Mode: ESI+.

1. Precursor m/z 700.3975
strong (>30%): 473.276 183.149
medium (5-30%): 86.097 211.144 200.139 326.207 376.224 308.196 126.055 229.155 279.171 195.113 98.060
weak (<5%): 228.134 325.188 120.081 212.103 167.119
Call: Low-mass fragments fit 126.055 C6H8NO2+, 98.060 C5H8NO+, 86.097 C5H12N+. Observed at 3.2 min.

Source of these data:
Sample origin: Bacillus subtilis
Instrument: Q Exactive
Sample metadata: treatment: pre-ST (never exposed to fungus); strain: ALBA01
Study: Bacillus-Fungus interaction IV
Accession: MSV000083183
